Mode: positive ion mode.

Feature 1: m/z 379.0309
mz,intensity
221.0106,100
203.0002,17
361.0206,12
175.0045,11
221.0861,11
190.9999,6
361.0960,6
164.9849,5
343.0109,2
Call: Losses from the precursor: H2O to 361.0206, C6H8O6 to 203.0002. Candidate ion formulas, none certain: C15H14F2KN2O3S+, score 0.13. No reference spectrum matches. Elutes at 1.6 min.

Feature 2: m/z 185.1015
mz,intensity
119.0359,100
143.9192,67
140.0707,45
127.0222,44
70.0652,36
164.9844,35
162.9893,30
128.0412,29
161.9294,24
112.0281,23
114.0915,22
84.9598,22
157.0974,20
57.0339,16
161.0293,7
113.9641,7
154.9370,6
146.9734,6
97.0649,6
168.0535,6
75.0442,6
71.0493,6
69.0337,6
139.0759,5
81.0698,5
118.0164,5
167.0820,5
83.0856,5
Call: By mass alone: 140.0707 C7H10NO2+, 114.0915 C6H12NO+, 97.0649 C6H9O+, 83.0856 C6H11+, 71.0493 C4H7O+, 70.0652 C4H8N+, 69.0337 C4H5O+, 57.0339 C3H5O+. Formula: undetermined. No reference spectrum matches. Elutes at 1.7 min.

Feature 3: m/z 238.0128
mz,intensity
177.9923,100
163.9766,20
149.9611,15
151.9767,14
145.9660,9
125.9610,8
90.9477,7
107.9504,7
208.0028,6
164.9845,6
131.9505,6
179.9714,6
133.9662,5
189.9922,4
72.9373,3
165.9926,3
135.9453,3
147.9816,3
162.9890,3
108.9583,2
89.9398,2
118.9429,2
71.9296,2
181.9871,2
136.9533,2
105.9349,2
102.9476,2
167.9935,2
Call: Likely inorganic or metal-containing ion. Elutes at 1.6 min.

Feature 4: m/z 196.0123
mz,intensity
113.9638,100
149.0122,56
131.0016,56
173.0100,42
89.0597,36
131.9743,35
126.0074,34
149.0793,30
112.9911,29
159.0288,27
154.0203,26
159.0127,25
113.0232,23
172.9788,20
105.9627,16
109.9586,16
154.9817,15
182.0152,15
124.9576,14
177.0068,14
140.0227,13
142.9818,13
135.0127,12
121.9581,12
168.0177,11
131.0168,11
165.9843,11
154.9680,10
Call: Losses from the precursor: CO to 168.0177. Formula: undetermined. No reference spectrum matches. Elutes at 1.6 min.

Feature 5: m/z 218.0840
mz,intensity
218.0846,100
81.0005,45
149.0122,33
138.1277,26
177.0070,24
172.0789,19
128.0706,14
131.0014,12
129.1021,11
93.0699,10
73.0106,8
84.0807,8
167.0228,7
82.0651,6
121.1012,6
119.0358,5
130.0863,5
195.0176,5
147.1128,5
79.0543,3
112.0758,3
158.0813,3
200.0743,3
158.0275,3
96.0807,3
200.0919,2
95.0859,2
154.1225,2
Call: Likely formula C9H15NO3S ([M+H]+, ion C9H16NO3S+). Elutes at 1.6 min.
Assigned peaks: 73.0106 C3H5S+ | 79.0543 C6H7+ | 81.0005 CH5O2S+ | 82.0651 C5H8N+ | 84.0807 C5H10N+ | 93.0699 C7H9+ | 95.0859 C7H11+ | 96.0807 C6H10N+ | 112.0758 C6H10NO+ | 119.0358 C7H5NO+• | 121.1012 C9H13+ (loss of H3NO3S) | 128.0706 C6H10NO2+ (loss of C3H6OS) | 130.0863 C6H12NO2+ (loss of C3H4OS) | 138.1277 C9H16N+ (loss of SO3) | 154.1225 C9H16NO+ (loss of O2S) | 158.0275 C6H8NO2S+ (loss of C3H8O) | 158.0813 C7H12NO3+ (loss of C2H4S) | 172.0789 C8H14NOS+ (loss of CH2O2) | 200.0743 C9H14NO2S+ (loss of H2O) | 218.0846 precursor

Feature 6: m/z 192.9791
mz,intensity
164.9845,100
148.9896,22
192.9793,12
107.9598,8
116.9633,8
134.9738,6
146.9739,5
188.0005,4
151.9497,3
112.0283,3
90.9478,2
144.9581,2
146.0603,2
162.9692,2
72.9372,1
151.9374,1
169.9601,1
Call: Likely inorganic or metal-containing ion. Elutes at 1.6 min.

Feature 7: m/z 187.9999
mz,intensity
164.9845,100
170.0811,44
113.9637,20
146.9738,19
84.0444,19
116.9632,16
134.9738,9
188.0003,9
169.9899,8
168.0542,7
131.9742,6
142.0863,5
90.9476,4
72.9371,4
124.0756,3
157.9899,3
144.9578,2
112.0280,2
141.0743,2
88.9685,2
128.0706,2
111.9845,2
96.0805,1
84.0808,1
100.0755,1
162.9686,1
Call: Likely inorganic or metal-containing ion. Elutes at 1.6 min.

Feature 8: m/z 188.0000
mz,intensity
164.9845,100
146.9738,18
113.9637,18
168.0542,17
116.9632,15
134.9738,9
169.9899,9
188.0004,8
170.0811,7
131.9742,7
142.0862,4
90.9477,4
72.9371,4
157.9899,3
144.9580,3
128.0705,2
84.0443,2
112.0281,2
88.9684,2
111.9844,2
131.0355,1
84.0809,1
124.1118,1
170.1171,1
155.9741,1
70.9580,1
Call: Likely inorganic or metal-containing ion. Elutes at 1.5 min.

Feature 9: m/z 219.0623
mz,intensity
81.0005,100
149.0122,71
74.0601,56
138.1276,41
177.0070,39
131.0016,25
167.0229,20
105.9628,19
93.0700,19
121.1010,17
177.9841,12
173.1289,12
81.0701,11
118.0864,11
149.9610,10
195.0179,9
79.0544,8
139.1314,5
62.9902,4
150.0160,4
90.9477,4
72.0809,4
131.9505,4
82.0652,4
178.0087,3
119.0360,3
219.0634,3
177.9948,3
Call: By mass alone: 93.0700 C7H9+, 81.0701 C6H9+, 79.0544 C6H7+, 74.0601 C3H8NO+. Formula: undetermined. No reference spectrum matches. Elutes at 1.7 min.

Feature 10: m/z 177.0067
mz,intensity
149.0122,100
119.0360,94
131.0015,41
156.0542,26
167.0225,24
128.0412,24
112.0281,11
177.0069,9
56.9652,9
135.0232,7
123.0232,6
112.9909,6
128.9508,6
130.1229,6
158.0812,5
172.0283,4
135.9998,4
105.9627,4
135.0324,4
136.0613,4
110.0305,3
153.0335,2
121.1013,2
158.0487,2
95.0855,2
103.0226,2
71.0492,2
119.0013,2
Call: Likely metal adduct ion. A better scan would help confirm this. Elutes at 1.7 min.

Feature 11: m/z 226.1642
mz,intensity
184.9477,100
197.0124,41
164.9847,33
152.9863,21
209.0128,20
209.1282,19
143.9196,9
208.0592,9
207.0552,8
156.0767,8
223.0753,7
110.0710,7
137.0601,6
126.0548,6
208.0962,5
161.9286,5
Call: By mass alone: 110.0710 C5H8N3+. Formula: undetermined. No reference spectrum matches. Elutes at 1.6 min.

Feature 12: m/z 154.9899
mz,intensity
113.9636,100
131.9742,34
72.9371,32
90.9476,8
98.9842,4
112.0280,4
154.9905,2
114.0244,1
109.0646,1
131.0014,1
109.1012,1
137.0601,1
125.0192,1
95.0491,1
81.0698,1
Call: Likely inorganic or metal-containing ion. Elutes at 1.7 min.

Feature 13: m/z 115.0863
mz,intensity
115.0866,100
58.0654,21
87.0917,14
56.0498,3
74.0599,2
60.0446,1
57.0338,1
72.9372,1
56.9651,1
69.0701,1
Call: Tentatively 1,3-Dimethyl-2-imidazolidinone, CN1CCN(C)C1=O (C5H10N2O, [M+H]+). Elutes at 1.7 min.
Candidates for C5H10N2O [M+H]+, with the chance of each: 1,3-Dimethyl-2-imidazolidinone, CN1CCN(C)C1=O, p=68% | 1-methylpiperazin-2-one, CN1CCNCC1=O, p=7% | not listed, p=25%
Assigned peaks: 56.0498 C3H6N+ (loss of C2H5NO) | 57.0338 C3H5O+ (loss of C2H6N2) | 58.0654 C3H8N+ (loss of C2H3NO) | 60.0446 C2H6NO+ (loss of C3H5N) | 74.0599 C3H8NO+ (loss of C2H3N) | 87.0917 C4H11N2+ (loss of CO) | 115.0866 precursor

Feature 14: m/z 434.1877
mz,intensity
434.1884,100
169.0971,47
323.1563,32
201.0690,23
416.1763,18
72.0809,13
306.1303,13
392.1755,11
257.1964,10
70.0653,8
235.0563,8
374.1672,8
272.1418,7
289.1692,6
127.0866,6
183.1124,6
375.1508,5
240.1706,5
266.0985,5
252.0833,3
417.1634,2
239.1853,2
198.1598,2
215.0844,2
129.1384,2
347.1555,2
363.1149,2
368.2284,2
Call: Likely formula C17H31N5O4S2 ([M+H]+, ion C17H32N5O4S2+). Elutes at 1.6 min.
Assigned peaks: 70.0653 C4H8N+ | 72.0809 C4H10N+ | 127.0866 C6H11N2O+ | 129.1384 C7H17N2+ | 169.0971 C8H13N2O2+ | 183.1124 C9H15N2O2+ | 198.1598 C10H20N3O+ | 215.0844 C9H15N2O2S+ | 235.0563 C8H15N2O2S2+ | 240.1706 C12H22N3O2+ | 257.1964 C12H25N4O2+ | 266.0985 C9H20N3O2S2+ | 272.1418 C12H22N3O2S+ | 289.1692 C12H25N4O2S+ | 306.1303 C12H24N3O2S2+ | 323.1563 C12H27N4O2S2+ | 374.1672 C15H28N5O2S2+ (loss of C2H4O2) | 375.1508 C15H27N4O3S2+ (loss of C2H5NO) | 417.1634 C17H29N4O4S2+ (loss of NH3) | 434.1884 precursor

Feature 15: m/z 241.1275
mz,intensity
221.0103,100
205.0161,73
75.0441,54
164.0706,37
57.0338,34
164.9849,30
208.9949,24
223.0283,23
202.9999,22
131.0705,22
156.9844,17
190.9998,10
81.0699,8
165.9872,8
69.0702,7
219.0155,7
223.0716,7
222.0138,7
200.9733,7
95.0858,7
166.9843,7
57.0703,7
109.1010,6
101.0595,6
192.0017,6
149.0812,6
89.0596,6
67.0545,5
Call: Likely formula C9H20O7 ([M+H]+, ion C9H21O7+). Some main peaks are unassigned, so the spectrum may be mixed. Elutes at 1.6 min.

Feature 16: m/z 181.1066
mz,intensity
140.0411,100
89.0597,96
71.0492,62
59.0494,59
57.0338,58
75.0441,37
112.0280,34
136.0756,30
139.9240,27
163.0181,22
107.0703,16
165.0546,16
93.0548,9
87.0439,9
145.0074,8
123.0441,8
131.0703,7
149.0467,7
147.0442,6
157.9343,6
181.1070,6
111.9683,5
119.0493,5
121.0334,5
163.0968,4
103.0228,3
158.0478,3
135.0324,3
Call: Likely formula C7H16O5 ([M+H]+, ion C7H17O5+). Elutes at 1.6 min.
Candidates for C7H16O5 [M+H]+, with the chance of each: 3-(2-hydroxy-3-methoxypropoxy)propane-1,2-diol, COCC(O)COCC(O)CO, p=11% | 3-[(2S)-3-hydroxy-2-methoxypropoxy]propane-1,2-diol, COC(CO)COCC(O)CO, p=8% | COCC(CO)OC(CO)CO (in silico), p=3% | not listed, p=78%
Assigned peaks: 57.0338 C3H5O+ | 59.0494 C3H7O+ | 71.0492 C4H7O+ | 75.0441 C3H7O2+ | 87.0439 C4H7O2+ (loss of C3H10O3) | 89.0597 C4H9O2+ (loss of C3H8O3) | 93.0548 C3H9O3+ (loss of C4H8O2) | 107.0703 C4H11O3+ (loss of C3H6O2) | 131.0703 C6H11O3+ (loss of CH6O2) | 163.0968 C7H15O4+ (loss of H2O) | 181.1070 precursor

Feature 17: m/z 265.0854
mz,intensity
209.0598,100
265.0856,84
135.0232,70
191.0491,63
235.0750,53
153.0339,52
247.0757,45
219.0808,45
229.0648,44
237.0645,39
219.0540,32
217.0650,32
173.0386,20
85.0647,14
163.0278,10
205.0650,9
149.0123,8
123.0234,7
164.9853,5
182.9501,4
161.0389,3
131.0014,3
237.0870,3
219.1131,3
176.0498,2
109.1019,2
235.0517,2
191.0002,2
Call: Probably not a sample metabolite as such: calcium adduct ion, CaC12H16N3Na+. A better scan would help confirm this. Elutes at 1.6 min.

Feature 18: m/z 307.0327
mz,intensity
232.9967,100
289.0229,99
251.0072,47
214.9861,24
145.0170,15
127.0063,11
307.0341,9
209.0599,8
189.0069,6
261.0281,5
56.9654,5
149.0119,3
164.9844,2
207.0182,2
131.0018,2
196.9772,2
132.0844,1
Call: Likely metal adduct ion. Elutes at 1.6 min.

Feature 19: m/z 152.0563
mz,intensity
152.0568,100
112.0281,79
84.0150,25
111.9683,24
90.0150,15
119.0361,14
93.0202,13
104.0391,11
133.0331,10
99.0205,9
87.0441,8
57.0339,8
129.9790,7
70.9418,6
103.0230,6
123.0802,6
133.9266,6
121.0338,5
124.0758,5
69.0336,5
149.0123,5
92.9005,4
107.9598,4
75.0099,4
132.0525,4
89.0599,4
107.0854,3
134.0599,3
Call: Tentative composition C5H6N5O+. This spectrum alone may not be enough to confirm it. Elutes at 1.7 min.

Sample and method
Organism: Hylobates lar
MS platform: Q Exactive
Sample: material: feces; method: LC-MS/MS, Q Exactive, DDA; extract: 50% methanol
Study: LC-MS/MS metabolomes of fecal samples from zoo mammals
Keywords: Feces
